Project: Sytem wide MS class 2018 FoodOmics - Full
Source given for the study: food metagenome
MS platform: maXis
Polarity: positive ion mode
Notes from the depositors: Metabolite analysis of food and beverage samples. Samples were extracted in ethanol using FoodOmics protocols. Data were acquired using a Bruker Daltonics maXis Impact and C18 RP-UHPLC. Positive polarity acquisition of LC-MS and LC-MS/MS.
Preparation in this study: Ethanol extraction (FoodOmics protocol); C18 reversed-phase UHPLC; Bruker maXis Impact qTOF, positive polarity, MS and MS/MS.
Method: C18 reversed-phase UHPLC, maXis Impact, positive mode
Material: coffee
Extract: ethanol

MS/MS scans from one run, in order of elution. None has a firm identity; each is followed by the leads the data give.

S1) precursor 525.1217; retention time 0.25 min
525.1213 100 C21H26NaO14+ (precursor)
347.0948 6 C12H20NaO10+ (C9H6O4 lost)
363.0692 6 C15H16NaO9+ (C6H10O5 lost)
365.1038 4
364.0685 1
523.1592 1
365.0679 1 C11H18NaO12+ (C10H8O2 lost)
366.1066 1
201.0878 1 C11H14NaO2+
203.0475 1 C13H8NaO+
329.0862 1 C14H17O9+ (C7H9NaO5 lost)
127.0393 1 C6H7O3+
Annotation: C21H26NaO14+; most likely C21H26O14 as [M+Na]+. No structure assigned. Likely class: Coumarins and derivatives.
Ranked candidates for C21H26O14 [M+Na]+: O=c1ccc2cc(OC3OC(COC4OC(CO)C(O)C(O)C4O)C(O)C(O)C3O)c(O)cc2o1, p=0.15; O=c1ccc2ccc(OC3OC(COC4OC(CO)C(O)C(O)C4O)C(O)C(O)C3O)c(O)c2o1 (in silico), p=0.05; something else, p=0.80

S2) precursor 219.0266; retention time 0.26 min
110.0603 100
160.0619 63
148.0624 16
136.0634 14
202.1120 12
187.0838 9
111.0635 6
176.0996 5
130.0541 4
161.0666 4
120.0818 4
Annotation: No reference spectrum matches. Formula: undetermined.

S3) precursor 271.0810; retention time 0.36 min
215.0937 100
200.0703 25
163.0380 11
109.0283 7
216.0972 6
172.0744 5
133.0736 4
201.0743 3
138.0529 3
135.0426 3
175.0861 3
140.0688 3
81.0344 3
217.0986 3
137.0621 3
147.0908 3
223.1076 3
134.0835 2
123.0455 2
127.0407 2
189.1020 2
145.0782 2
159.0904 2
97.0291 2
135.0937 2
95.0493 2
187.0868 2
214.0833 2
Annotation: Composition C12H15O7+; not identified further. Another ion of the same compound would help confirm this. Much of the strong signal is not assigned to this ion.

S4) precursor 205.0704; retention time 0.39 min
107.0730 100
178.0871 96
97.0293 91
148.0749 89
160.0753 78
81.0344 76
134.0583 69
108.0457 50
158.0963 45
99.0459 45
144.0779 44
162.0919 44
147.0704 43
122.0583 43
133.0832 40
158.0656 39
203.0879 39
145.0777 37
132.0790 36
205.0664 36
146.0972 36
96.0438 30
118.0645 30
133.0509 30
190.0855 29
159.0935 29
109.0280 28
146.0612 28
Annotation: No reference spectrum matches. Formula: undetermined. Fragments with one fitting formula: 133.0509 C6H5N4+.

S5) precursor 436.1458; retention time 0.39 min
109.0290 100 C6H5O2+
127.0381 34 C6H7O3+
130.0499 33
260.0903 15
145.0480 15
99.0460 13
200.0690 12
97.0264 12
84.0446 12
231.0819 11
271.1352 11
81.0343 11 C5H5O+
253.0701 10 C12H13O6+ (C5H13NO6 lost)
139.0406 10
434.1528 10
205.0511 10
207.0639 10
165.0546 9 C9H9O3+
164.0812 9
235.0599 9 C12H11O5+
217.0491 8 C12H9O4+
256.0785 8
125.0238 8 C6H5O3+
166.0932 8
153.0564 7
238.0743 7
150.0912 7 C9H12NO+
217.0965 6
Annotation: Ion formula probably C17H26NO12+.

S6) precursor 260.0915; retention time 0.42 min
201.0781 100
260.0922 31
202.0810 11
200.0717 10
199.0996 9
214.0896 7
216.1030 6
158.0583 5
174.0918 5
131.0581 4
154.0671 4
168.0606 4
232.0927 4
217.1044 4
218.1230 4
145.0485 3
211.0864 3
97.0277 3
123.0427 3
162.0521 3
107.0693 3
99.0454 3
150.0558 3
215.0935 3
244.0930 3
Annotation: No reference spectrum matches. Candidate ion formulas, none certain: C14H14NO4+ 0.76. If right, neutral C14H13NO4, [M+H]+.

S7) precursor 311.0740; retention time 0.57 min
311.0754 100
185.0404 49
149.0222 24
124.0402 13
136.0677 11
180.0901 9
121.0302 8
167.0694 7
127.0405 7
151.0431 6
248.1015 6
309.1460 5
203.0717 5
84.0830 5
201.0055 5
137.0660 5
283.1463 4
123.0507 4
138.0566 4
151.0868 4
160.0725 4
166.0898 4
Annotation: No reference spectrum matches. Formula: undetermined. Neutral losses: C6H10O5 to 149.0222.

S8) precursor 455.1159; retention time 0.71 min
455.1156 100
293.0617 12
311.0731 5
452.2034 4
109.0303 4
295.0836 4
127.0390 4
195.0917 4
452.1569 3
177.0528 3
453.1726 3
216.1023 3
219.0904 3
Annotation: Ion formula probably C18H24NaO12+. This scan alone may not settle the call.

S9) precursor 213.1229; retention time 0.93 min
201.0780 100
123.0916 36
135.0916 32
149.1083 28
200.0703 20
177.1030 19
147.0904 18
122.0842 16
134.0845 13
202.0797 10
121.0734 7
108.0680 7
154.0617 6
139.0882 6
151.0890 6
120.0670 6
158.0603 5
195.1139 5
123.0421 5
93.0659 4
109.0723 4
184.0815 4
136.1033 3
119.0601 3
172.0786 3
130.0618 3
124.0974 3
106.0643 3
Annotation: Composition C10H17N2O3+; not identified further. This scan alone may not settle the call.

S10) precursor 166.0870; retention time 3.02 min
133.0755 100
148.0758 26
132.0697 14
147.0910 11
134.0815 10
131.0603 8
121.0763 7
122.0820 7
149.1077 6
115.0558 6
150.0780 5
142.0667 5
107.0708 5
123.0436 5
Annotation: C9H12NO2+; most likely C9H11NO2 as [M+H]+. No structure assigned. Much of the strong signal is not assigned to this ion.

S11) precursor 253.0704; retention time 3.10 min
205.0499 100 C11H9O4+ (CH4O2 lost)
121.0282 75 C7H5O2+ (C5H8O4 lost)
123.0446 10 C7H7O2+ (C5H6O4 lost)
149.0616 8
159.0459 7
207.0641 7
144.1022 6
163.0391 6 C9H7O3+ (C3H6O3 lost)
126.0551 6
122.0320 6
240.0858 6
173.0595 5 C11H9O2+ (CH4O4 lost)
135.0466 5
163.0788 5
Annotation: Ion formula probably C12H13O6+.

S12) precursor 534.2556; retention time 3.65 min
136.0754 100 C8H10NO+
129.0659 28 C5H9N2O2+
240.0985 18 C10H14N3O4+
295.1685 16 C20H23O2+
137.0784 16
532.2133 14
177.0529 11 C8H7N3O2+•
195.0906 10
212.1028 9 C9H14N3O3+
531.1895 7
403.1630 7
257.0792 6
241.1008 6
247.1087 6 C13H15N2O3+
404.1566 6 C18H22N5O6+ (C7H14O2 lost)
167.0833 6
245.1294 6 C14H17N2O2+
163.0354 6 C4H7N2O5+
531.2322 6
287.1038 6 C15H15N2O4+
358.1421 5
147.0516 5
97.0285 5 C5H5O2+
181.0493 5 C9H9O4+
297.0844 5
375.1638 5
249.1591 5 C14H21N2O2+
178.0855 5 C10H12NO2+
Annotation: C25H36N5O8+; most likely C25H35N5O8 as [M+H]+. No structure assigned. Likely class: Polypeptides.
Ranked candidates for C25H35N5O8 [M+H]+: CC(C)CC(NC(=O)C(Cc1ccc(O)cc1)NC(=O)C(CCC(N)=O)NC(=O)C1CCC(=O)N1)C(=O)O (in silico), p=0.08; CCC(C)C(NC(=O)C(Cc1ccc(O)cc1)NC(=O)C(CCC(N)=O)NC(=O)C1CCC(=O)N1)C(=O)O (in silico), p=0.04; something else, p=0.88

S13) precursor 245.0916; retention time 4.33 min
245.0913 100 C13H13N2O3+ (precursor)
130.0661 31 C9H8N+ (C4H5NO3 lost)
187.0875 22 C11H11N2O+ (C2H2O2 lost)
118.0647 17 C8H8N+ (C5H5NO3 lost)
100.0401 13 C4H6NO2+ (C9H7NO lost)
199.0836 12
171.0919 8 C11H11N2+ (C2H2O3 lost)
144.0776 7
131.0751 7
142.0650 6 C10H8N+ (C3H5NO3 lost)
200.0845 5
217.0864 5
227.0819 4 C13H11N2O2+ (H2O lost)
103.0533 4 C8H7+ (C5H6N2O3 lost)
160.0753 4 C10H10NO+ (C3H3NO2 lost)
Annotation: Ion formula probably C13H13N2O3+.

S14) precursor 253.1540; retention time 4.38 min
253.1542 100 C13H21N2O3+ (precursor)
156.1014 20 C8H14NO2+ (C5H7NO lost)
207.1487 20 C12H19N2O+ (CH2O2 lost)
195.1486 17 C11H19N2O+ (C2H2O2 lost)
151.0853 9
128.1080 8 C7H14NO+ (C6H7NO2 lost)
179.1559 6
81.0707 5 C6H9+ (C7H12N2O3 lost)
235.1430 5
196.0836 5 C9H12N2O3+•
152.1404 5
138.0772 4
137.1064 3 C8H13N2+ (C5H8O3 lost)
98.0974 3
127.0858 3 C6H11N2O+ (C7H10O2 lost)
197.0913 3 C9H13N2O3+ (C4H8 lost)
152.0902 3
110.0992 2
192.1241 2
209.1675 2
120.0836 2
139.0797 2
178.0912 2
96.0819 2
141.0716 2
119.0605 2 C7H7N2+ (C6H14O3 lost)
236.1292 2
136.0754 2 C8H10NO+ (C5H11NO2 lost)
Annotation: Ion formula probably C13H21N2O3+.

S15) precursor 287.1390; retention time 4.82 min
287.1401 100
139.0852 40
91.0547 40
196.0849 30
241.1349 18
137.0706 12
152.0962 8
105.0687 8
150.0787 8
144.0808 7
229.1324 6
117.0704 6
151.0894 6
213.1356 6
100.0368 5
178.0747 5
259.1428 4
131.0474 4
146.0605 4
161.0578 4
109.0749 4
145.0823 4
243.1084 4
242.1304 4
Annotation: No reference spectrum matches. Formula: undetermined. Fragments with one fitting formula: 144.0808 C10H10N+, 117.0704 C9H9+, 91.0547 C7H7+. Often a marker: 91.0547 (benzyl or tropylium); isomers are possible.

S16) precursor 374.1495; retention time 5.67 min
283.0959 100 C15H13N3O3+•
374.1507 95 C22H20N3O3+ (precursor)
245.1080 21 C17H13N2+ (C5H7NO3 lost)
284.0985 19
328.1425 11
239.1053 9
156.0663 7 C7H10NO3+
271.1220 6 C19H15N2+ (C3H5NO3 lost)
130.0659 6 C9H8N+
215.0815 5 C12H11N2O2+ (C10H9NO lost)
187.0894 5
210.1070 5
271.0966 5
91.0539 5 C7H7+
105.0701 5 C8H9+
146.0597 4 C9H8NO+
184.0630 4
316.1367 4
Annotation: C22H20N3O3+; most likely C22H19N3O3 as [M+H]+. No structure assigned.

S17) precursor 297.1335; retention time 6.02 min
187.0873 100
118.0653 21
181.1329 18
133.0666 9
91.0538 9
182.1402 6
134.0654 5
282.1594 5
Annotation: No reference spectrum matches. Formula: undetermined. Fragments with one fitting formula: 118.0653 C8H8N+, 91.0538 C7H7+.

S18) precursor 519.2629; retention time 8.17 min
519.2610 100 C24H40N4NaO5S+ (precursor)
363.1723 11
307.1086 9 C13H20N2NaO3S+
251.0450 5
364.1758 3
308.1154 3
Annotation: Ion formula probably C24H40N4NaO5S+. Another ion of the same compound would help confirm this.
